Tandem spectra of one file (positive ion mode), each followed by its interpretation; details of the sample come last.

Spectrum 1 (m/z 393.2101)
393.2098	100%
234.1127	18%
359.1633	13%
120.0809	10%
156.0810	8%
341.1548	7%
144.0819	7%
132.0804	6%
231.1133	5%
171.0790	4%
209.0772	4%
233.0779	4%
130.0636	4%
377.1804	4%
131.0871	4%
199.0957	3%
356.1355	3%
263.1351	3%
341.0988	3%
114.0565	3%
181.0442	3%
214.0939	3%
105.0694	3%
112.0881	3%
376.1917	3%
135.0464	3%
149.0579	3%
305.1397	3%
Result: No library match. Formula: undetermined. Small ions: 132.0804 C9H10N+, 120.0809 C8H10N+, 105.0694 C8H9+. Often a marker: 120.0809 (phenylalanine immonium); isomers are possible. Retention time: 2.8 min.

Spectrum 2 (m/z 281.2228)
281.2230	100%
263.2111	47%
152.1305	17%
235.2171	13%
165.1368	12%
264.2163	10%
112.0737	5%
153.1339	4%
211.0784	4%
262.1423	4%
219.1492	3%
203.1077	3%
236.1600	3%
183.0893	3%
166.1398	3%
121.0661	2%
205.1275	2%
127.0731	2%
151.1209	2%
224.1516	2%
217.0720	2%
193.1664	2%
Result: Ion formula probably C16H29N2O2+. A better scan would help confirm this. Estimated probability 0.79. Retention time: 3.2 min.
Peaks: 281.2230: precursor; 263.2111: C16H27N2O+ (H2O lost); 235.2171: C15H27N2+ (CH2O2 lost); 219.1492: C13H19N2O+ (C3H10O lost)

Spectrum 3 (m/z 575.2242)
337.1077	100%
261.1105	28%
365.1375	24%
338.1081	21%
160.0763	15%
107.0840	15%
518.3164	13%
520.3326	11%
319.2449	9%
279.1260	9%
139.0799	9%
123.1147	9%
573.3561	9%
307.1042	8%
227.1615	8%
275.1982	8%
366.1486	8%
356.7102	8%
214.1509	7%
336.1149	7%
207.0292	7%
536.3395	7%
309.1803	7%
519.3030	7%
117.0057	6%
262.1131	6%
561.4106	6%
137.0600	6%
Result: Ion formula probably C31H36NaO9+. A better scan would help confirm this. Retention time: 3.8 min.

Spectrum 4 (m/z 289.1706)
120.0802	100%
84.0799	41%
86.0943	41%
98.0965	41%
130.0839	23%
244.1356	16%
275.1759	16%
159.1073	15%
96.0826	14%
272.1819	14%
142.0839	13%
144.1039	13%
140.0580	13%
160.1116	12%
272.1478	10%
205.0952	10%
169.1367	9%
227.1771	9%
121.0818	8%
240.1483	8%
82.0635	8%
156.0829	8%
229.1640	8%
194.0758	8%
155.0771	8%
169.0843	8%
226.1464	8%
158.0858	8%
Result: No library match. Formula: undetermined. Small ions: 98.0965 C6H12N+. Retention time: 2.7 min.

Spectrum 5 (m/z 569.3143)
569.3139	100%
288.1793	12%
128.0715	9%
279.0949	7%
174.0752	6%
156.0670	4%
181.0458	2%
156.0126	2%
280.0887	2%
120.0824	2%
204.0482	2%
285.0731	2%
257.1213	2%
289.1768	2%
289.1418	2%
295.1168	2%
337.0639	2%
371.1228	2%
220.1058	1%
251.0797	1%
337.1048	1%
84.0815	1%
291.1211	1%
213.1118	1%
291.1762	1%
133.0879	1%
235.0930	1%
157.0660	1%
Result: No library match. Formula: undetermined. Retention time: 2.9 min.

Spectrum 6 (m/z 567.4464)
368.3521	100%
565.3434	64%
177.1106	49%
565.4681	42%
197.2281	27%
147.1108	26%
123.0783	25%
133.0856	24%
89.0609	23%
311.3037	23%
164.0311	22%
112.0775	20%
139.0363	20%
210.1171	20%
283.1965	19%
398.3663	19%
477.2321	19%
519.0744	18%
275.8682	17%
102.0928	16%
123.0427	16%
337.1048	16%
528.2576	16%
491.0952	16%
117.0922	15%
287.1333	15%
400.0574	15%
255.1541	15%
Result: Ion formula probably C30H63O9+. Another ion of the same compound would help confirm this. Much of the strong signal is not assigned to this ion. Retention time: 6.6 min.

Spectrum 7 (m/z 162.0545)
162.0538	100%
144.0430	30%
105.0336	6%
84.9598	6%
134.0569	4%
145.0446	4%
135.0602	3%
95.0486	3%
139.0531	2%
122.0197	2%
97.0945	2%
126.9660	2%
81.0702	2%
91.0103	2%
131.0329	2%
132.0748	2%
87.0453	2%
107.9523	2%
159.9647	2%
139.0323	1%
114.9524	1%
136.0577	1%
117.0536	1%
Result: Ion formula probably C9H8NO2+. A better scan would help confirm this. Retention time: 2.5 min.

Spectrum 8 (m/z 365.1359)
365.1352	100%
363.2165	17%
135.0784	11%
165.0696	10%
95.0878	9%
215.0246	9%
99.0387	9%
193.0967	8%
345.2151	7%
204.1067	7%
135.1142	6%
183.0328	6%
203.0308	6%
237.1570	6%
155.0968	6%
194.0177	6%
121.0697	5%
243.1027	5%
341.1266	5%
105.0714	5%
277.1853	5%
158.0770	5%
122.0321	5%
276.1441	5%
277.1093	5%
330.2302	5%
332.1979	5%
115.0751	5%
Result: Ion formula probably C20H22NaO5+. Retention time: 3.3 min.

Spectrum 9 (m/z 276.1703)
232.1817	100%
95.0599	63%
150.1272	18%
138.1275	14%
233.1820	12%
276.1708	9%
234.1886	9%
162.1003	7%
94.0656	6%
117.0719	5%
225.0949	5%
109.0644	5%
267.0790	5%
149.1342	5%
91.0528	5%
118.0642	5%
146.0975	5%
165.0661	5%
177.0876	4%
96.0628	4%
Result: Ion formula probably C15H22N3O2+. A better scan would help confirm this. Retention time: 3.0 min.

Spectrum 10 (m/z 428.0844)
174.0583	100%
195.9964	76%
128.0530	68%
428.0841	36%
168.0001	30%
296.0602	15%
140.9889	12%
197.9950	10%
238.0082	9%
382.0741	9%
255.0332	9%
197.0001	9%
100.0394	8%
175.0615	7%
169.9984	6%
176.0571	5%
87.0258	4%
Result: [M+H]+ of C18H19ClFN3O4S, probably Cc1onc(-c2c(F)cccc2Cl)c1C(=O)NCC1NC(C(=O)O)C(C)(C)S1. Estimated probability 0.74. Retention time: 3.4 min.
Possible structures for C18H19ClFN3O4S [M+H]+ (probability): 74% Cc1onc(-c2c(F)cccc2Cl)c1C(=O)NCC1NC(C(=O)O)C(C)(C)S1; 26% something else
Peaks: 428.0841: precursor; 255.0332: C11H9ClFN2O2+ (piece *NC(=O)c1c(-c2c(F)cccc2Cl)noc1C); 176.0571: C6H11ClN3O+; 174.0583: C7H12NO2S+ (piece *CC1NC(C(=O)O)C(C)(C)S1); 168.0001: C8H4ClFN+; 128.0530: C6H10NS+; 100.0394: C4H6NO2+; 87.0258: C4H7S+

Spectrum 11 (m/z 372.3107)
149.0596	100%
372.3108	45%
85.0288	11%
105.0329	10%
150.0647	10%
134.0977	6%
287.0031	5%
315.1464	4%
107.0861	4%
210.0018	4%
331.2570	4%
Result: Ion formula probably C21H42NO4+. Estimated probability 0.81. Retention time: 4.8 min.
Peaks: 372.3108: precursor; 149.0596: C9H9O2+; 107.0861: C8H11+; 105.0329: C7H5O+; 85.0288: C4H5O2+

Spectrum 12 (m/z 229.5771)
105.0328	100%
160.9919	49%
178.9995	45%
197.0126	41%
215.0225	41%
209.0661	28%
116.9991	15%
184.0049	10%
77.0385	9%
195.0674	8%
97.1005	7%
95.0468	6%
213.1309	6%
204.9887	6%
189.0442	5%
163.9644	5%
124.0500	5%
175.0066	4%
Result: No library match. Formula: undetermined. Retention time: 5.5 min.

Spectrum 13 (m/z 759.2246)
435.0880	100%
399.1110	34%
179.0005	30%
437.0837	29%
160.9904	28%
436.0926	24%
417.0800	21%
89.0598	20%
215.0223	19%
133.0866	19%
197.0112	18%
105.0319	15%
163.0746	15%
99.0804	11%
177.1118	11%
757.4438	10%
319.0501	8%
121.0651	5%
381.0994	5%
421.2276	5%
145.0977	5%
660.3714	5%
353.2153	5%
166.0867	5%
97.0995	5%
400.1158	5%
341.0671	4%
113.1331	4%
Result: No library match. Tentative formulas, best first: C27H43N4O19S+ (89% of fragment height). Small ions: 99.0804 C6H11O+, 89.0598 C4H9O2+. Often a marker: 89.0598 (polyethylene glycol unit); isomers are possible. Retention time: 5.5 min.

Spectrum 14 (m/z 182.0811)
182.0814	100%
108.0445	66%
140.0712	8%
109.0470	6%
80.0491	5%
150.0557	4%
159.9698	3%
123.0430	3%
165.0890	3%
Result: C9H12NO3+; most likely C9H11NO3 as [M+H]+. No structure assigned. A better scan would help confirm this. Estimated probability 0.78. Retention time: 2.6 min.
Peaks: 182.0814: precursor; 140.0712: C7H10NO2+ (C2H2O lost); 123.0430: C7H7O2+ (C2H5NO lost); 108.0445: C6H6NO+ (C3H6O2 lost); 80.0491: C5H6N+

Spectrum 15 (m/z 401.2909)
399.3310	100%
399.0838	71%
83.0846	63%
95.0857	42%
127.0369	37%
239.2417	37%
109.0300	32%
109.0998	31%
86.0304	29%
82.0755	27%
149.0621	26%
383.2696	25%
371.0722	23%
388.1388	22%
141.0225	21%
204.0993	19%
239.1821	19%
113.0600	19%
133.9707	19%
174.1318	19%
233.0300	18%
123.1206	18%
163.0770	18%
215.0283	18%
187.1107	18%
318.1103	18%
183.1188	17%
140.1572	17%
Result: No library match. Formula: undetermined. Small ions: 95.0857 C7H11+. Retention time: 5.0 min.

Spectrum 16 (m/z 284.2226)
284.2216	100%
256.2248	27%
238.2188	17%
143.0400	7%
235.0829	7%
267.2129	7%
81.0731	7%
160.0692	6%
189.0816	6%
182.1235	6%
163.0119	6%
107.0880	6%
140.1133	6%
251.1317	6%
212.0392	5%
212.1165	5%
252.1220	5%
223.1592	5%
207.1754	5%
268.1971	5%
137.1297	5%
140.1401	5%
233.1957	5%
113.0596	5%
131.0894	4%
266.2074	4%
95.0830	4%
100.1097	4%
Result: Composition C16H30NO3+; not identified further. A better scan would help confirm this. Retention time: 4.4 min.

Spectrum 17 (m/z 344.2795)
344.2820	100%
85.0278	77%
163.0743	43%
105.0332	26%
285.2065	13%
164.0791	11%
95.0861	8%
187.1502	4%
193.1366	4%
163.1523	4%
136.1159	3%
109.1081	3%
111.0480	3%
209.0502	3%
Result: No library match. Formula: undetermined. Precursor loses C3H9N to 285.2065. Small ions: 85.0278 C4H5O2+. Retention time: 4.2 min.

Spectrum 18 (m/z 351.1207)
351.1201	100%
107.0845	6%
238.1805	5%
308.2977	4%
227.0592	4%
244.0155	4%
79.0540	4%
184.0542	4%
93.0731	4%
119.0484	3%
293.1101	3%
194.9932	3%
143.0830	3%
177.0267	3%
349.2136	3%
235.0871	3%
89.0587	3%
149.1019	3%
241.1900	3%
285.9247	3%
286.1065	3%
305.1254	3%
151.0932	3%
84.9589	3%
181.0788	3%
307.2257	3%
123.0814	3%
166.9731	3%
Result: Composition C19H20NaO5+; not identified further. Another ion of the same compound would help confirm this. Retention time: 5.0 min.

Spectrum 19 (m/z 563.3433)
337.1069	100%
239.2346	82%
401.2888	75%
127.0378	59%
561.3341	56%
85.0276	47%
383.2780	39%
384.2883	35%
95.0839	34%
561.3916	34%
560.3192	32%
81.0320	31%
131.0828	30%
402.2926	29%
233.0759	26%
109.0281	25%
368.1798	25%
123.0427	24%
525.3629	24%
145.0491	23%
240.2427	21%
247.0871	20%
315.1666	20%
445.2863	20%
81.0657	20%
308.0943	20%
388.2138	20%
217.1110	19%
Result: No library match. Formula: undetermined. Precursor loses C6H10O5 to 401.2888. Small ions: 145.0491 C6H9O4+, 109.0281 C6H5O2+. Retention time: 5.0 min.

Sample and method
Organism: Homo sapiens
Acquired on: maXis
Study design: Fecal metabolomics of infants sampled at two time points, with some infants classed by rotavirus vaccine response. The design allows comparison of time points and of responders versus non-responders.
Extract: ethanol extraction
Recent antibiotic use: <1 week
Material: stool
Title: CMI - UVA Fecal Metabolomics 10.11.2018
